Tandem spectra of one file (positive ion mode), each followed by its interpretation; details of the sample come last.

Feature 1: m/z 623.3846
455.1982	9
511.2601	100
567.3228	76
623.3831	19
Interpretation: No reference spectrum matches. Ranked ion formulas (unconfirmed): C38H56O5P+ (90% of fragment height). Precursor loses C4H8 to 567.3228. RT 17.3 min.

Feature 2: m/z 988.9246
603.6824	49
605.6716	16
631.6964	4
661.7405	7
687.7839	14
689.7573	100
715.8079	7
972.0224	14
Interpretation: Best ion formula, uncertain: C63H122NO6+. RT 31.6 min.

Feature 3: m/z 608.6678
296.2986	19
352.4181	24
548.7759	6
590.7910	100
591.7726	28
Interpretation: Reads as inorganic or metal-containing ion. A better scan would help confirm this. Confidence 0.78. RT 28.5 min.

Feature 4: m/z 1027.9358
599.3867	4
658.4197	4
663.6255	6	C43H83O4+
666.9561	6
683.8051	4
699.1870	5
731.7050	5
743.9334	4
759.9195	6
761.7623	5	C53H97N2+
789.8459	5
968.1260	5
968.8934	4
970.0186	20
974.0687	8
981.8398	5
991.2126	5
992.0685	19
993.0287	5
998.7590	4
999.7089	5
1001.2630	5
1009.9263	100	C65H121N2O5+
1011.0064	22
Interpretation: Best ion formula, uncertain: C65H123N2O6+. Another ion of the same compound would help confirm this. Confidence 0.66. RT 30.5 min.

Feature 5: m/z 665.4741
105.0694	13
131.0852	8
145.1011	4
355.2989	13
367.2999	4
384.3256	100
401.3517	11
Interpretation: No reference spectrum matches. Formula: undetermined. Low-mass fragments fit 131.0852 C10H11+, 105.0694 C8H9+. RT 10.7 min.

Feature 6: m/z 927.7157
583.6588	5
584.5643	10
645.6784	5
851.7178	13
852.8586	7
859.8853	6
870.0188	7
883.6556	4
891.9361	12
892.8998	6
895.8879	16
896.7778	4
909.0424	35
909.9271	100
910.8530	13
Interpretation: Composition C59H95N2O6+; not identified further. Another ion of the same compound would help confirm this. RT 24.9 min.

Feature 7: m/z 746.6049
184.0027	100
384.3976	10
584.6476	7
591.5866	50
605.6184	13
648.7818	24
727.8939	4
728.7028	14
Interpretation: Best ion formula, uncertain: C42H85NO7P+. RT 21.9 min.

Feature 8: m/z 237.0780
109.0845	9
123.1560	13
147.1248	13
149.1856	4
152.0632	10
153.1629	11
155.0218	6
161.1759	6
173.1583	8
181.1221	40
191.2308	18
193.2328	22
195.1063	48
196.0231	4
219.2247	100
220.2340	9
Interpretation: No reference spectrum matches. Formula: undetermined. RT 11.5 min.

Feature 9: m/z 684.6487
252.2683	10	C17H34N+
264.2681	40	C18H34N+
265.2522	17	C18H33O+
282.2786	100	C18H36NO+
300.2892	43	C18H38NO2+
318.2997	6	C18H40NO3+
384.3828	8	C24H50NO2+
385.3294	6	C23H45O4+
630.6181	6	C42H80NO2+
648.6284	36	C42H82NO3+
666.6381	82	C42H84NO4+
Interpretation: A weak lead: Cer 42:0;O4, C42H85NO5, [M+H]+. Confidence 0.52. RT 32.2 min.

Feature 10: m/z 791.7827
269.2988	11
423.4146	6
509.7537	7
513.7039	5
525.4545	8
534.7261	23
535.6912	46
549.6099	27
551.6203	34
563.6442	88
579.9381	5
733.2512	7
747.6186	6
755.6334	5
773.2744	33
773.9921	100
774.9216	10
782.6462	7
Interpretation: Best ion formula, uncertain: C52H103O4+. Another ion of the same compound would help confirm this. RT 30.4 min.

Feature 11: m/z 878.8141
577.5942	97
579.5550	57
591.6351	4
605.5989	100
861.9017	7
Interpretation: Composition C55H108NO6+; not identified further. A better scan would help confirm this. RT 29.2 min.

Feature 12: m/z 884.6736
91.0537	16	C7H7+
93.0695	13	C7H9+
95.0851	14	C7H11+
105.0694	12	C8H9+
107.0852	11	C8H11+
109.1009	7	C8H13+
111.0802	7	C7H11O+
117.0696	14	C9H9+
119.0852	14	C9H11+
121.1008	12	C9H13+
129.0696	18	C10H9+
131.0853	13	C10H11+
133.1008	14	C10H13+
135.0803	12	C9H11O+
143.0852	8	C11H11+
145.0282	9	C9H5O2+
145.1012	9	C11H13+
147.1168	11	C11H15+
149.0958	19	C10H13O+
157.1010	13	C12H13+
159.1163	12	C12H15+
161.0959	9	C11H13O+
161.1324	10	C12H17+
169.1010	9	C13H13+
171.1166	16	C13H15+
173.1319	13	C13H17+
175.1116	7	C12H15O+
175.1478	9	C13H19+
177.0542	100	C10H9O3+
178.0577	21
184.0734	7
241.1945	9	C18H25+
257.1894	21	C18H25O+
259.2051	50	C18H27O+
335.2570	9	C21H35O3+
866.6662	10	C57H88NO5+
Interpretation: Likely formula C57H86O6 ([M+NH4]+, ion C57H90NO6+). Class: Glycerolipids. Confidence 0.96. RT 24.1 min.

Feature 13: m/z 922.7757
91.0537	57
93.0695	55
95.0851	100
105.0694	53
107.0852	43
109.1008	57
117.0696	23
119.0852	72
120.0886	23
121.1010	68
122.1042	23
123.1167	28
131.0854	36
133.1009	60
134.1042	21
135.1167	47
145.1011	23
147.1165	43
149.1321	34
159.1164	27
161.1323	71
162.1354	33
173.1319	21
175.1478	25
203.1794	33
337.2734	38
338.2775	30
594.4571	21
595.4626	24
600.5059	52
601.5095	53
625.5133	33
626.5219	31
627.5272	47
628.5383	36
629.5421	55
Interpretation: Best ion formula, uncertain: C59H102NO6+. RT 27.0 min.

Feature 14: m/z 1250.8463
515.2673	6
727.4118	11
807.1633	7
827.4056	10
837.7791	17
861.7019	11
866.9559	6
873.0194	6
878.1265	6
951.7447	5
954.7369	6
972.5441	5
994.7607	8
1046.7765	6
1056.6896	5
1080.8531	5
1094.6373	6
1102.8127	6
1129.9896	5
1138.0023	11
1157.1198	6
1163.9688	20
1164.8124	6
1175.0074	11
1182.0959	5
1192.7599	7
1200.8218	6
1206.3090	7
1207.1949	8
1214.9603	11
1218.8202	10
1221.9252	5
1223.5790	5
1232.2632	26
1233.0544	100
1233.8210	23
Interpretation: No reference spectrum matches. Formula: undetermined. Precursor loses NH3 to 1233.8210, CH4O to 1218.8202. RT 15.7 min.

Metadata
Source given for the study: soil microbial community
Instrument: LTQ Orbitrap Velos Pro
Sample metadata: method: LC-MS/MS positive mode, reversed-phase lipidomics; treatment: rewetting with water to 19% gravimetric water; material: arid grassland soil; time: 20 min after wet-up
Dataset: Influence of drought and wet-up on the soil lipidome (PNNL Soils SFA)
Tags: soil lipidomics, drought, wet-up
MassIVE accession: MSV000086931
